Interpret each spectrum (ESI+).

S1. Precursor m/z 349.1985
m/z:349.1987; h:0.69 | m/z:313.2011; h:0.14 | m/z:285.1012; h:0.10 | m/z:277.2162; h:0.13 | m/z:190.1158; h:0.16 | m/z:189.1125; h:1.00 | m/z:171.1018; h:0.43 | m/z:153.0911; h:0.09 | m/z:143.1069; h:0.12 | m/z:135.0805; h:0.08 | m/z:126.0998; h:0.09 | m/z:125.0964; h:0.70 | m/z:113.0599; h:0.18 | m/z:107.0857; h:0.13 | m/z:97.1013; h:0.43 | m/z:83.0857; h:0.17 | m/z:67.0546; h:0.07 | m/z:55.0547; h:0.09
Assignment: Tentative composition C18H30NaO5+. Another ion of the same compound would help confirm this. RT 4.4 min.
Assigned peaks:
m/z 55.0547 C4H7+
m/z 67.0546 C5H7+
m/z 83.0857 C6H11+
m/z 97.1013 C7H13+
m/z 107.0857 C8H11+
m/z 113.0599 C6H9O2+
m/z 125.0964 C8H13O+
m/z 135.0805 C9H11O+
m/z 143.1069 C8H15O2+
m/z 153.0911 C9H13O2+
m/z 171.1018 C9H15O3+
m/z 189.1125 C9H17O4+
m/z 313.2011 C17H29O5+ (CHNa lost)
m/z 349.1987 C18H30NaO5+ (precursor)

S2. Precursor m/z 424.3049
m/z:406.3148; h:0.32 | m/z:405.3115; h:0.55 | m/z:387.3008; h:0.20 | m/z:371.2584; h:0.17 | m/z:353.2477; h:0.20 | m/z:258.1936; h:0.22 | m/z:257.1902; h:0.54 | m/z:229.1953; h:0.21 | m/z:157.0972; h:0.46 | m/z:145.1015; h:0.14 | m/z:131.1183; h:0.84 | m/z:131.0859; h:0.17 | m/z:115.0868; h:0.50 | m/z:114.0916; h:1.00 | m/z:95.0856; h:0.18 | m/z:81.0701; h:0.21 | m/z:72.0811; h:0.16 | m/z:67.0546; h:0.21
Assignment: Tentative composition C24H42NO5+. A better scan would help confirm this. Some main peaks are unassigned, so the spectrum may be mixed. RT 4.2 min.

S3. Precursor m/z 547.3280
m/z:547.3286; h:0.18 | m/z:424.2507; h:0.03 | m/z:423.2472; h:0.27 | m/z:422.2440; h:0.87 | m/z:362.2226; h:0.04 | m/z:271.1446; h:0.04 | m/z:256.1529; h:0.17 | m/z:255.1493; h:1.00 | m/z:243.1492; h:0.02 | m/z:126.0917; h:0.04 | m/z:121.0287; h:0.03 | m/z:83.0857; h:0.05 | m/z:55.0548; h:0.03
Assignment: Likely formula C32H42N4O4 ([M+H]+, ion C32H43N4O4+). Likely class: Tetrapyrroles and derivatives. RT 4.2 min.
Assigned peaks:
m/z 83.0857 C6H11+
m/z 255.1493 C16H19N2O+
m/z 271.1446 C16H19N2O2+
m/z 422.2440 C25H32N3O3+
m/z 547.3286 C32H43N4O4+ (precursor)

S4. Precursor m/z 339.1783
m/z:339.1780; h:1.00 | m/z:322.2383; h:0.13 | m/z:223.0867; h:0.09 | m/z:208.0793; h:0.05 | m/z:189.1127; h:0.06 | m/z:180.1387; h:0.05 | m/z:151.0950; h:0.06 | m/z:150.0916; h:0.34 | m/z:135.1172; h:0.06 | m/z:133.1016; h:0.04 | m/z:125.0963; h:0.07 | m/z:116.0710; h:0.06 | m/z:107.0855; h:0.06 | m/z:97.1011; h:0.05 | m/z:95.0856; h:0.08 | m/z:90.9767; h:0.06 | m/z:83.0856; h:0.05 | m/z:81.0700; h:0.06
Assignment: Ion formula C16H28NaO6+; adduct and structure open. Another ion of the same compound would help confirm this. RT 4.2 min.

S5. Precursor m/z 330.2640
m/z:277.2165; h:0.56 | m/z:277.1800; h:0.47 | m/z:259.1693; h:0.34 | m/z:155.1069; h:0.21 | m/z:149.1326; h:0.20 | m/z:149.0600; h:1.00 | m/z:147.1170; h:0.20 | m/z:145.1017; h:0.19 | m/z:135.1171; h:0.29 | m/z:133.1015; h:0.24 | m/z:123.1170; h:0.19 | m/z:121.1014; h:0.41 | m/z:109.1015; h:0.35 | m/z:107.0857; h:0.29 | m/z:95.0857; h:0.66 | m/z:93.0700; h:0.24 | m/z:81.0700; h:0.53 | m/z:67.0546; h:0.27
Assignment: Likely formula C18H32O4 ([M+NH4]+, ion C18H36NO4+). RT 4.2 min.
Assigned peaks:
m/z 67.0546 C5H7+
m/z 81.0700 C6H9+
m/z 93.0700 C7H9+
m/z 95.0857 C7H11+
m/z 107.0857 C8H11+
m/z 109.1015 C8H13+
m/z 121.1014 C9H13+
m/z 123.1170 C9H15+
m/z 133.1015 C10H13+
m/z 135.1171 C10H15+
m/z 145.1017 C11H13+
m/z 147.1170 C11H15+
m/z 149.0600 C9H9O2+
m/z 149.1326 C11H17+
m/z 155.1069 C9H15O2+
m/z 277.2165 C18H29O2+ (2 H2O + NH3 lost)

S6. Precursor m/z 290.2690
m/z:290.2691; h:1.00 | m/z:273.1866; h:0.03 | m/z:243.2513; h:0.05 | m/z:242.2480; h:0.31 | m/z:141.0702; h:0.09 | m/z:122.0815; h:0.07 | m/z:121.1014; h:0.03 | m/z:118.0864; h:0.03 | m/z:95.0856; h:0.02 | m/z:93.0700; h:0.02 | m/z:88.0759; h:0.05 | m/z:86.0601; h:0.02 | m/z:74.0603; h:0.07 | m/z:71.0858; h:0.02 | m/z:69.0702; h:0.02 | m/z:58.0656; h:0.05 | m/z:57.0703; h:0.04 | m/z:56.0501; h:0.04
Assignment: Tentative composition C16H36NO3+. RT 4.4 min.
Assigned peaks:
m/z 56.0501 C3H6N+
m/z 57.0703 C4H9+
m/z 58.0656 C3H8N+
m/z 69.0702 C5H9+
m/z 71.0858 C5H11+
m/z 74.0603 C3H8NO+
m/z 86.0601 C4H8NO+
m/z 88.0759 C4H10NO+
m/z 93.0700 C7H9+
m/z 95.0856 C7H11+
m/z 118.0864 C5H12NO2+
m/z 121.1014 C9H13+
m/z 122.0815 C4H12NO3+
m/z 242.2480 C15H32NO+ (CH4O2 lost)
m/z 290.2691 C16H36NO3+ (precursor)
Ranked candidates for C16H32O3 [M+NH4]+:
16-hydroxypalmitic acid, O=C(O)CCCCCCCCCCCCCCCO 10%
hydroxyhexadecanoate, CCCCCCCCCCCCCCC(O)C(=O)O 8%
something else 82%

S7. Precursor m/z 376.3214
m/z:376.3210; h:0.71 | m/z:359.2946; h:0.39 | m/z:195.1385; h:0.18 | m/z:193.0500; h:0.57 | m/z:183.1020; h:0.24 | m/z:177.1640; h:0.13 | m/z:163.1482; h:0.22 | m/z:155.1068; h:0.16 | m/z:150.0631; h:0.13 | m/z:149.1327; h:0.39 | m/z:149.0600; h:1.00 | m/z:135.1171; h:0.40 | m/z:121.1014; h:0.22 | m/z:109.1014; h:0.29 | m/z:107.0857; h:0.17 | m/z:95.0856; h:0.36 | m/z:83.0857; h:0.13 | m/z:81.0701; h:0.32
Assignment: Tentative composition C24H42NO2+. RT 4.3 min.
Assigned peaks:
m/z 81.0701 C6H9+
m/z 83.0857 C6H11+
m/z 95.0856 C7H11+
m/z 107.0857 C8H11+
m/z 109.1014 C8H13+
m/z 121.1014 C9H13+
m/z 135.1171 C10H15+
m/z 149.0600 C9H9O2+
m/z 149.1327 C11H17+
m/z 155.1068 C9H15O2+
m/z 163.1482 C12H19+
m/z 177.1640 C13H21+
m/z 195.1385 C12H19O2+
m/z 359.2946 C24H39O2+ (NH3 lost)
m/z 376.3210 C24H42NO2+ (precursor)

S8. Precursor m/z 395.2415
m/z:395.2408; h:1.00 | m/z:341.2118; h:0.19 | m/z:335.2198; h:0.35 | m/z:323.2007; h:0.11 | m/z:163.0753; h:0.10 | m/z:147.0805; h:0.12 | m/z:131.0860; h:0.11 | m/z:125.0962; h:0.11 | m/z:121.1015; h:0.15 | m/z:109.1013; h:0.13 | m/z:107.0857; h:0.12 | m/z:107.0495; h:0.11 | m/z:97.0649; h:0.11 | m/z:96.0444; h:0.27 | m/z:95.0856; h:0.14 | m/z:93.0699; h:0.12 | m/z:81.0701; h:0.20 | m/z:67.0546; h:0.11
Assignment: Tentative composition C20H36NaO6+. A better scan would help confirm this. RT 4.3 min.
Assigned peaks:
m/z 67.0546 C5H7+
m/z 81.0701 C6H9+
m/z 93.0699 C7H9+
m/z 95.0856 C7H11+
m/z 97.0649 C6H9O+
m/z 107.0495 C7H7O+
m/z 107.0857 C8H11+
m/z 109.1013 C8H13+
m/z 121.1015 C9H13+
m/z 125.0962 C8H13O+
m/z 131.0860 C10H11+
m/z 147.0805 C10H11O+
m/z 163.0753 C10H11O2+
m/z 335.2198 C18H32NaO4+ (C2H4O2 lost)
m/z 395.2408 C20H36NaO6+ (precursor)

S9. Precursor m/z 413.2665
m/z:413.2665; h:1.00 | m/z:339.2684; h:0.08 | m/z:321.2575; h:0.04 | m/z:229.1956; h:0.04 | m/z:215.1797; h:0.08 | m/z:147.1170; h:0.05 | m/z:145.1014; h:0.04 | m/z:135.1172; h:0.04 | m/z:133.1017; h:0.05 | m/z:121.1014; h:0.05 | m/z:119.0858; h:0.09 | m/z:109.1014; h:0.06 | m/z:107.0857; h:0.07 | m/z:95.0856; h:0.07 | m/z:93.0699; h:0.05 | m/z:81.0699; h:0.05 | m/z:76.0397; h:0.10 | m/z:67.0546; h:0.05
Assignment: Tentative composition C24H38NaO4+. A better scan would help confirm this. RT 4.4 min.
Assigned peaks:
m/z 67.0546 C5H7+
m/z 81.0699 C6H9+
m/z 93.0699 C7H9+
m/z 95.0856 C7H11+
m/z 107.0857 C8H11+
m/z 109.1014 C8H13+
m/z 119.0858 C9H11+
m/z 121.1014 C9H13+
m/z 133.1017 C10H13+
m/z 135.1172 C10H15+
m/z 145.1014 C11H13+
m/z 147.1170 C11H15+
m/z 215.1797 C16H23+
m/z 229.1956 C17H25+
m/z 321.2575 C24H33+ (H5NaO4 lost)
m/z 339.2684 C24H35O+ (H3NaO3 lost)
m/z 413.2665 C24H38NaO4+ (precursor)
Ranked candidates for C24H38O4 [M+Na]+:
3a,7k-chenodeoxy-cholic-acid, CC(CCC(=O)O)C1CCC2C3C(=O)CC4CC(O)CCC4(C)C3CCC12C 15%
something else 85%

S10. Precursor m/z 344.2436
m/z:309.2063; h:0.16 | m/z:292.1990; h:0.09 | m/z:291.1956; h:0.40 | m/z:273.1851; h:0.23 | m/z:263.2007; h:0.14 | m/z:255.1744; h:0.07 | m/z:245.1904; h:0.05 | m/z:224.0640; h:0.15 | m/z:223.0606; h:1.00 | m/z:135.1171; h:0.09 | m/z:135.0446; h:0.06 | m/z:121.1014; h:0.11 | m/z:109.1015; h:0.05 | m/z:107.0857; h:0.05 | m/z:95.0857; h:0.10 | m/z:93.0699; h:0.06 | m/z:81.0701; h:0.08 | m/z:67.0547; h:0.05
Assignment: Likely formula C18H30O5 ([M+NH4]+, ion C18H34NO5+). Some main peaks are unassigned, so the spectrum may be mixed. RT 4.5 min.

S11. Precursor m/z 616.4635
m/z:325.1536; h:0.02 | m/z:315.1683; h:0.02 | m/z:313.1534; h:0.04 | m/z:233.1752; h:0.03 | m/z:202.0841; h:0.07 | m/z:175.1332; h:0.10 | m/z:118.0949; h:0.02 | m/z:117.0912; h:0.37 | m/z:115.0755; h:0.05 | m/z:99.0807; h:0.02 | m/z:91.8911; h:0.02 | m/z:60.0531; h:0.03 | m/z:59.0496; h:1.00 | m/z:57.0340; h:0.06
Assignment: [M+NH4]+ of C30H62O11, probably PPG (10), CC(O)COC(C)COC(C)COC(C)COC(C)COC(C)COC(C)COC(C)COC(C)COC(C)CO. Likely class: Organooxygen compounds. RT 4.5 min.
Assigned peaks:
m/z 57.0340 C3H5O+
m/z 59.0496 C3H7O+
m/z 115.0755 C6H11O2+
m/z 117.0912 C6H13O2+
m/z 175.1332 C9H19O3+
Ranked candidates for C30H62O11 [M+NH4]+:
PPG (10), CC(O)COC(C)COC(C)COC(C)COC(C)COC(C)COC(C)COC(C)COC(C)COC(C)CO 81%
CC(O)COC(C)COC(C)COC(C)COC(C)COCC(C)OCC(C)OCC(C)OCC(C)OCC(C)O 6%
something else 13%

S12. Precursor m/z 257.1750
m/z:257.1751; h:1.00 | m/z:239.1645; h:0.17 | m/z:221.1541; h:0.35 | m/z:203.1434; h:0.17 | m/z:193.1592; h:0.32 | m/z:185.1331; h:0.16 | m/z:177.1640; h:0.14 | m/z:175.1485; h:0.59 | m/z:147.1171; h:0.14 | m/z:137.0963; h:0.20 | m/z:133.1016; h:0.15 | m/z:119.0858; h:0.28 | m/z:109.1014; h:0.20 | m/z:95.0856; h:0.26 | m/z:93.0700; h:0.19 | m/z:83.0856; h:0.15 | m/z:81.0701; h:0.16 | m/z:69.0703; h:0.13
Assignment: A weak lead: FA 14:2;O2, C14H24O4, [M+H]+. RT 4.3 min.
Assigned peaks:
m/z 69.0703 C5H9+
m/z 81.0701 C6H9+
m/z 83.0856 C6H11+
m/z 93.0700 C7H9+
m/z 95.0856 C7H11+
m/z 109.1014 C8H13+
m/z 119.0858 C9H11+
m/z 133.1016 C10H13+
m/z 137.0963 C9H13O+
m/z 147.1171 C11H15+
m/z 175.1485 C13H19+ (CH6O4 lost)
m/z 177.1640 C13H21+ (CH4O4 lost)
m/z 185.1331 C14H17+ (H8O4 lost)
m/z 193.1592 C13H21O+ (CH2O2 + H2O lost)
m/z 203.1434 C14H19O+ (3 H2O lost)
m/z 221.1541 C14H21O2+ (2 H2O lost)
m/z 239.1645 C14H23O3+ (H2O lost)
m/z 257.1751 C14H25O4+ (precursor)

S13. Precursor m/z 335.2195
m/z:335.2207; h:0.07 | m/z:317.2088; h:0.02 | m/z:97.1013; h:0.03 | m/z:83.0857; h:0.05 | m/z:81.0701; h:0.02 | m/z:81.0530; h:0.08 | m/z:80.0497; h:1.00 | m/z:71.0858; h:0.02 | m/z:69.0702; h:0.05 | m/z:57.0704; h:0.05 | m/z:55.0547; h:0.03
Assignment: Ion formula C18H32NaO4+; adduct and structure open. RT 4.3 min.

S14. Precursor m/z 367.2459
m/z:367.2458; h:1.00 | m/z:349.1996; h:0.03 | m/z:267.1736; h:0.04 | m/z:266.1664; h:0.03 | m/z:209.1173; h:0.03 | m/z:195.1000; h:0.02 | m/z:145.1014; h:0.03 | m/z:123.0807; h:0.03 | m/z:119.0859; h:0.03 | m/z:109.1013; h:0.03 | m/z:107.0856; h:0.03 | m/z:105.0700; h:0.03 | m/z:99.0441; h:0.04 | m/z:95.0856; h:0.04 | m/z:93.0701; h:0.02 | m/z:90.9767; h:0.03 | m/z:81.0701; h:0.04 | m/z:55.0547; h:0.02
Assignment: Likely formula C19H36O5 ([M+Na]+, ion C19H36NaO5+). Another ion of the same compound would help confirm this. RT 4.3 min.
Assigned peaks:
m/z 55.0547 C4H7+
m/z 81.0701 C6H9+
m/z 93.0701 C7H9+
m/z 95.0856 C7H11+
m/z 99.0441 C5H7O2+
m/z 105.0700 C8H9+
m/z 107.0856 C8H11+
m/z 109.1013 C8H13+
m/z 119.0859 C9H11+
m/z 123.0807 C8H11O+
m/z 145.1014 C11H13+
m/z 195.1000 C9H16NaO3+
m/z 367.2458 C19H36NaO5+ (precursor)

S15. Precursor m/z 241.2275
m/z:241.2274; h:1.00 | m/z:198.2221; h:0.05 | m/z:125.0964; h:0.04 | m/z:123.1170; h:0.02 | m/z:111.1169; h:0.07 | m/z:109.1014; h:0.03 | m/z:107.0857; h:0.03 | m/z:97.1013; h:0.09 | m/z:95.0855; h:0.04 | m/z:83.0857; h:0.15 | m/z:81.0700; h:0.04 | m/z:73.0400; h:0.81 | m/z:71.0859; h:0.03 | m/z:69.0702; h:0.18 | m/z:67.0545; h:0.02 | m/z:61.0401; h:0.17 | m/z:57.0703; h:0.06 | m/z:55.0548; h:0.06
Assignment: Likely formula C14H28N2O ([M+H]+, ion C14H29N2O+). RT 4.2 min.
Assigned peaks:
m/z 55.0548 C4H7+
m/z 57.0703 C4H9+
m/z 69.0702 C5H9+
m/z 71.0859 C5H11+
m/z 73.0400 C2H5N2O+
m/z 81.0700 C6H9+
m/z 83.0857 C6H11+
m/z 95.0855 C7H11+
m/z 97.1013 C7H13+
m/z 107.0857 C8H11+
m/z 109.1014 C8H13+
m/z 111.1169 C8H15+
m/z 125.0964 C8H13O+
m/z 198.2221 C13H28N+ (HNCO lost)
m/z 241.2274 C14H29N2O+ (precursor)
Ranked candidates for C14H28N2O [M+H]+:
4-undecylimidazolidin-2-one, CCCCCCCCCCCC1CNC(=O)N1 8%
5,5-dipentyl-1,3-diazinan-2-one, CCCCCC1(CCCCC)CNC(=O)NC1 7%
4,5,6-tri(propan-2-yl)-1,3-diazepan-2-one, CC(C)C1CNC(=O)NC(C(C)C)C1C(C)C 4%
CCCCCC1(CCCCC)CCNC(=O)N1 (in silico) 3%
something else 78%

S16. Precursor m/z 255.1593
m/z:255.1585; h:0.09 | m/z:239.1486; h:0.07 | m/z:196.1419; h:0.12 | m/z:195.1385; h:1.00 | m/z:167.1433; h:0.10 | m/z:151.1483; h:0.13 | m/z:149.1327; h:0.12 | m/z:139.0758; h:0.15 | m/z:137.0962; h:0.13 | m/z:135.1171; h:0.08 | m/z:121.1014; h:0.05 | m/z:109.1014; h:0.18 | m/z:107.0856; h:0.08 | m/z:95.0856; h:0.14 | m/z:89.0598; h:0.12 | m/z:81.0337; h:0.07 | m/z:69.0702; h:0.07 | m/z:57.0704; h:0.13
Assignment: Likely formula C14H22O4 ([M+H]+, ion C14H23O4+). RT 4.3 min.
Assigned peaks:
m/z 57.0704 C4H9+
m/z 69.0702 C5H9+
m/z 81.0337 C5H5O+
m/z 95.0856 C7H11+
m/z 107.0856 C8H11+
m/z 109.1014 C8H13+
m/z 121.1014 C9H13+
m/z 135.1171 C10H15+
m/z 137.0962 C9H13O+
m/z 139.0758 C8H11O2+
m/z 149.1327 C11H17+
m/z 151.1483 C11H19+
m/z 167.1433 C11H19O+ (C3H4O3 lost)
m/z 195.1385 C12H19O2+ (C2H4O2 lost)
m/z 255.1585 C14H23O4+ (precursor)

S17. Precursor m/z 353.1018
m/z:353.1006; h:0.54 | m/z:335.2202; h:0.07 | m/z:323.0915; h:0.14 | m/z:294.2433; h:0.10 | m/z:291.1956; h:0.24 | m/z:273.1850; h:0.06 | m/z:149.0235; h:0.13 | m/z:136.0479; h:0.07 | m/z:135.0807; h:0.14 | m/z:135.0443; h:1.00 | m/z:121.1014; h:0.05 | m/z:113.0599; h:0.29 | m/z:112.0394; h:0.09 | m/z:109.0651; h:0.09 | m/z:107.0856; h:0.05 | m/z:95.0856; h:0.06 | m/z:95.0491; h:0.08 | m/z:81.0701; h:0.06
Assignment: Mass differences fit CH2O to 323.0915. Tentative formulas, best first: C20H17O6+ (69% of fragment height). The first would be C20H16O6 as [M+H]+. If C20H17O6+: main product ions: 323.0915 C19H15O5+, 149.0235 C8H5O3+, 135.0807 C9H11O+, 135.0443 C8H7O2+, 113.0599 C6H9O2+, 109.0651 C7H9O+, 107.0856 C8H11+, 95.0491 C6H7O+, 81.0701 C6H9+. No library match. RT 4.4 min.

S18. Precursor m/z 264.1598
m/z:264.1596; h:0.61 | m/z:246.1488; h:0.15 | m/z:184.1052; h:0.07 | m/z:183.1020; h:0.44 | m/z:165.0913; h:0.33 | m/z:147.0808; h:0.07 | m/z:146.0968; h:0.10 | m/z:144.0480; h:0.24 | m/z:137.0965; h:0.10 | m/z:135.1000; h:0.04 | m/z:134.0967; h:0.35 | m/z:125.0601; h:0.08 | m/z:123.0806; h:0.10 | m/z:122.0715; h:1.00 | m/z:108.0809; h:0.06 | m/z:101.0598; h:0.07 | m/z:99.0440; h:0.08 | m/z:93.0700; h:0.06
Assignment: Likely formula C15H21NO3 ([M+H]+, ion C15H22NO3+). RT 4.2 min.
Assigned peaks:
m/z 93.0700 C7H9+
m/z 99.0440 C5H7O2+
m/z 101.0598 C5H9O2+
m/z 108.0809 C7H10N+
m/z 123.0806 C8H11O+
m/z 125.0601 C7H9O2+
m/z 134.0967 C9H12N+
m/z 137.0965 C9H13O+
m/z 146.0968 C10H12N+
m/z 147.0808 C10H11O+
m/z 165.0913 C10H13O2+ (C5H9NO lost)
m/z 183.1020 C10H15O3+ (C5H7N lost)
m/z 246.1488 C15H20NO2+ (H2O lost)
m/z 264.1596 C15H22NO3+ (precursor)

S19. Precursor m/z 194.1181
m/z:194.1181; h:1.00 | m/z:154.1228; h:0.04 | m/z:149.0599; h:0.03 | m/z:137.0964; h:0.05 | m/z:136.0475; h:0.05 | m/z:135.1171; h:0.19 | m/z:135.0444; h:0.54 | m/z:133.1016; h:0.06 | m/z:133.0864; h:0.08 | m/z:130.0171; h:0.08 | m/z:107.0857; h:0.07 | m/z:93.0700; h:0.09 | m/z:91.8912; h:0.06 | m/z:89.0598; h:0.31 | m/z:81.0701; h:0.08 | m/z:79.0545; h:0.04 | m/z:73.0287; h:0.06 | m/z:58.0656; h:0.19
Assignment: Tentative composition C11H16NO2+. RT 4.2 min.
Assigned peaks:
m/z 58.0656 C3H8N+
m/z 73.0287 C3H5O2+
m/z 79.0545 C6H7+
m/z 81.0701 C6H9+
m/z 93.0700 C7H9+
m/z 107.0857 C8H11+ (C3H5NO2 lost)
m/z 133.1016 C10H13+ (CH3NO2 lost)
m/z 135.0444 C8H7O2+ (C3H9N lost)
m/z 135.1171 C10H15+ (CHNO2 lost)
m/z 137.0964 C9H13O+ (C2H3NO lost)
m/z 149.0599 C9H9O2+ (C2H7N lost)
m/z 194.1181 C11H16NO2+ (precursor)

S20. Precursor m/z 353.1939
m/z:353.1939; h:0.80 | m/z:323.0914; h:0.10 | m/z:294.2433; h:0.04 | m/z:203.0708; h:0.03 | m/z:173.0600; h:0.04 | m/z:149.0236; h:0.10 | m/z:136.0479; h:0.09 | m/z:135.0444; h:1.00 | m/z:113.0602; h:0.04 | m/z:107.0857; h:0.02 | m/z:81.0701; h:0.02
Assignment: Tentative composition C17H30NaO6+. Another ion of the same compound would help confirm this. RT 4.4 min.
Assigned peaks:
m/z 135.0444 C8H7O2+
m/z 149.0236 C8H5O3+
m/z 353.1939 C17H30NaO6+ (precursor)

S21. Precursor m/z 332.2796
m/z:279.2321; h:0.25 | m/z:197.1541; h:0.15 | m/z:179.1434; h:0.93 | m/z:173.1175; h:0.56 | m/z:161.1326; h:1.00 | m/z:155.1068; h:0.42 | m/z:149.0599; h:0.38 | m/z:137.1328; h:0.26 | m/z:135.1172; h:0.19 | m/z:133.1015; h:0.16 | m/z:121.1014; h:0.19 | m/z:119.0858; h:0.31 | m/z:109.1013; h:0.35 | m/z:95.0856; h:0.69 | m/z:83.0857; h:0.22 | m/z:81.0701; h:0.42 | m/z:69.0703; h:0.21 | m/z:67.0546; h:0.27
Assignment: Likely formula C18H34O4 ([M+NH4]+, ion C18H38NO4+). Likely class: Fatty Acyls. RT 4.5 min.
Assigned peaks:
m/z 67.0546 C5H7+
m/z 69.0703 C5H9+
m/z 81.0701 C6H9+
m/z 83.0857 C6H11+
m/z 95.0856 C7H11+
m/z 109.1013 C8H13+
m/z 119.0858 C9H11+
m/z 121.1014 C9H13+
m/z 133.1015 C10H13+
m/z 135.1172 C10H15+
m/z 137.1328 C10H17+
m/z 155.1068 C9H15O2+
m/z 161.1326 C12H17+
m/z 173.1175 C9H17O3+
m/z 179.1434 C12H19O+
m/z 279.2321 C18H31O2+ (2 H2O + NH3 lost)

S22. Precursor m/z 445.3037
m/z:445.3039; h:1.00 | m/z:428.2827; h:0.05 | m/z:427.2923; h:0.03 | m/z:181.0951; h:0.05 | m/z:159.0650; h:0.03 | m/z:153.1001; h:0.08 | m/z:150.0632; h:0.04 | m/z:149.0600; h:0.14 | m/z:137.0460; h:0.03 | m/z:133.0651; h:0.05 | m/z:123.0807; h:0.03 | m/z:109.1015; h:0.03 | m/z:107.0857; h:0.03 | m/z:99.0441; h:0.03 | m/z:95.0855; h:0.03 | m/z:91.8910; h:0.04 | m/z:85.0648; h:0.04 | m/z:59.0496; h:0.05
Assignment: Likely formula C24H42N2O4 ([M+Na]+, ion C24H42N2NaO4+). Another ion of the same compound would help confirm this. RT 4.2 min.
Assigned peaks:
m/z 59.0496 C3H7O+
m/z 85.0648 C5H9O+
m/z 95.0855 C7H11+
m/z 99.0441 C5H7O2+
m/z 107.0857 C8H11+
m/z 109.1015 C8H13+
m/z 123.0807 C8H11O+
m/z 133.0651 C9H9O+
m/z 149.0600 C9H9O2+
m/z 153.1001 C6H14N2NaO+
m/z 159.0650 C7H11O4+
m/z 181.0951 C7H14N2NaO2+
m/z 427.2923 C24H40N2NaO3+ (H2O lost)
m/z 445.3039 C24H42N2NaO4+ (precursor)

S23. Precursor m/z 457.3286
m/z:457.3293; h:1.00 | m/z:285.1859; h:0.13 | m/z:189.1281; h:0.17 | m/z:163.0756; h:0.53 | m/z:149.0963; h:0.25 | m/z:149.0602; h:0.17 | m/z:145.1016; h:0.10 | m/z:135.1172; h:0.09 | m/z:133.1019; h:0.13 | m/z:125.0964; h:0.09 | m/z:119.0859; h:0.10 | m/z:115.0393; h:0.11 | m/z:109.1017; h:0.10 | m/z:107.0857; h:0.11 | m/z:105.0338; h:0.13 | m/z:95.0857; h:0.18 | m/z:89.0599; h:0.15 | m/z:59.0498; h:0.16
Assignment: Tentative composition C27H46NaO4+. Another ion of the same compound would help confirm this. RT 4.5 min.
Assigned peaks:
m/z 59.0498 C3H7O+
m/z 95.0857 C7H11+
m/z 105.0338 C7H5O+
m/z 107.0857 C8H11+
m/z 109.1017 C8H13+
m/z 115.0393 C5H7O3+
m/z 119.0859 C9H11+
m/z 125.0964 C8H13O+
m/z 133.1019 C10H13+
m/z 135.1172 C10H15+
m/z 145.1016 C11H13+
m/z 149.0602 C9H9O2+
m/z 149.0963 C10H13O+
m/z 163.0756 C10H11O2+
m/z 189.1281 C13H17O+
m/z 457.3293 C27H46NaO4+ (precursor)

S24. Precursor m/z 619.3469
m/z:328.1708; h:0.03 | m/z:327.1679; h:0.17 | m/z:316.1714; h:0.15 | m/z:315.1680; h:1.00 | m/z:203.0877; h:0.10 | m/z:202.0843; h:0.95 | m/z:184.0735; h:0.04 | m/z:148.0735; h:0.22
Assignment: [M+Na]+ of C33H48N4O6, probably Stercobilinogen, CCC1C(=O)NC(Cc2[nH]c(Cc3[nH]c(CC4NC(=O)C(C)C4CC)c(C)c3CCC(=O)O)c(CCC(=O)O)c2C)C1C. RT 4.5 min.
Assigned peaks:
m/z 148.0735 C7H11NNaO+
m/z 184.0735 C10H11NNaO+
m/z 202.0843 C10H13NNaO2+
m/z 315.1680 C16H24N2NaO3+
Ranked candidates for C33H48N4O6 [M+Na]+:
Stercobilinogen, CCC1C(=O)NC(Cc2[nH]c(Cc3[nH]c(CC4NC(=O)C(C)C4CC)c(C)c3CCC(=O)O)c(CCC(=O)O)c2C)C1C 77%
something else 23%

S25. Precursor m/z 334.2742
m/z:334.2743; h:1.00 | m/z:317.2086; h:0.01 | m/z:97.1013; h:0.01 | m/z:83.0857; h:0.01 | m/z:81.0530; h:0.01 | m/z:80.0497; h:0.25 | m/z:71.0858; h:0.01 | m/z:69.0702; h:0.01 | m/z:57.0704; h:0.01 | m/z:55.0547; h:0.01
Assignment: Likely 16-pyridin-1-ium-1-ylhexadecanoic acid, O=C(O)CCCCCCCCCCCCCCC[n+]1ccccc1 or a close isomer (C21H36NO2, [M]+). RT 4.3 min.
Assigned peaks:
m/z 57.0704 C4H9+
m/z 69.0702 C5H9+
m/z 80.0497 C5H6N+
m/z 83.0857 C6H11+
m/z 334.2743 C21H36NO2+ (precursor)
Ranked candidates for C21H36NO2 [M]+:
16-pyridin-1-ium-1-ylhexadecanoic acid, O=C(O)CCCCCCCCCCCCCCC[n+]1ccccc1 73%
something else 27%

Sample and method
Species: Homo sapiens
Acquired on: Q Exactive
Study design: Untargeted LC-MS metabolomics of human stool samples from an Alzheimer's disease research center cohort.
This injection: material: stool
Project: U19 Stanford ADRC Samples
Keywords: metabolomics, stool samples
